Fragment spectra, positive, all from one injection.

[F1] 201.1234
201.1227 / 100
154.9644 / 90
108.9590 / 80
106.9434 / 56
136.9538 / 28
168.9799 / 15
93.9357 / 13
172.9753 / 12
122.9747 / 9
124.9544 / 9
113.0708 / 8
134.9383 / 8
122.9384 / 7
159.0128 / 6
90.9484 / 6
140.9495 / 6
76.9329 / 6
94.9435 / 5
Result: Likely inorganic or metal-containing ion. Retention 940 s.

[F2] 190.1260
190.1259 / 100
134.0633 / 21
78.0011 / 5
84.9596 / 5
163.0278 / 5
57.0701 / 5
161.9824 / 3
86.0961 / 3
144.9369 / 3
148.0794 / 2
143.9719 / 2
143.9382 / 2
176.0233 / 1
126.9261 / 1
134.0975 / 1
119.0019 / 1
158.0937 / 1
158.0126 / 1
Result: Ion formula probably C9H20NOS+. Retention 940 s.
Peaks: 57.0701 = C4H9+; 78.0011 = CH4NOS+; 86.0961 = C5H12N+; 134.0633 = C5H12NOS+ loss of C4H8; 148.0794 = C6H14NOS+ loss of C3H6; 190.1259 = precursor

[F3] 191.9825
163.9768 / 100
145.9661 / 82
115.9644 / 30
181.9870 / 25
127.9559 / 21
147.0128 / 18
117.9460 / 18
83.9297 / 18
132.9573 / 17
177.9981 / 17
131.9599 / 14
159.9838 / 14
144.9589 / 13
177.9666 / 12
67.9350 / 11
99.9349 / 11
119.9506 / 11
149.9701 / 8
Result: Likely inorganic or metal-containing ion. Retention 940 s.

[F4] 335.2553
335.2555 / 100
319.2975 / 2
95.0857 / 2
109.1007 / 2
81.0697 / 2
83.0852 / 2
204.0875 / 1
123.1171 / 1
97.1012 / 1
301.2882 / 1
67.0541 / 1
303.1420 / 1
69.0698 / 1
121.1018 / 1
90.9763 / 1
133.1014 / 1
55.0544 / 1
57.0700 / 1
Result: Unassigned. Retention 940 s.

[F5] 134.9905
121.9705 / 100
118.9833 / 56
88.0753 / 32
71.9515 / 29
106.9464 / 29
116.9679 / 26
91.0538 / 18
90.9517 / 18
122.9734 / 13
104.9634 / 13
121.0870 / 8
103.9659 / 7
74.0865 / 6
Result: Likely inorganic or metal-containing ion. Retention 941 s.

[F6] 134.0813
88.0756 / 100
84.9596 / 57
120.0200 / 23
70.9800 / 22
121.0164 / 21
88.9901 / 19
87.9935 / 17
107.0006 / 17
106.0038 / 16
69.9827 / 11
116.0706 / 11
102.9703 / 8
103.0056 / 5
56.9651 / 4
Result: Ion C5H12NO3+, likely [M+H]+ of C5H11NO3; structure open. Much of the strong signal is not assigned to this ion. Retention 941 s.

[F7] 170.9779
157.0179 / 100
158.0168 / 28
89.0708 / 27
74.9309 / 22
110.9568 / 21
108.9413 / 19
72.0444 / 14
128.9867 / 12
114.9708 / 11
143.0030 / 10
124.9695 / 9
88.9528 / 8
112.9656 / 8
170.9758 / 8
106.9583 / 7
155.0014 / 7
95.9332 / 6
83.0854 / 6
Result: Precursor loses C2H4O2 to 110.9568. Retention 942 s.

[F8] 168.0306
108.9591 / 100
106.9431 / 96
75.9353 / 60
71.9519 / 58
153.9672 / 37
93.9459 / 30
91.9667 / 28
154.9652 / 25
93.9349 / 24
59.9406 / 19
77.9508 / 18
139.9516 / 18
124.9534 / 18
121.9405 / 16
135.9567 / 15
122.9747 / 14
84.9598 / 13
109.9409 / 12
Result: Likely inorganic or metal-containing ion. Retention 942 s.

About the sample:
Source: Mus musculus
Acquired on: Q Exactive HF
Material: pancreatic islets
Project: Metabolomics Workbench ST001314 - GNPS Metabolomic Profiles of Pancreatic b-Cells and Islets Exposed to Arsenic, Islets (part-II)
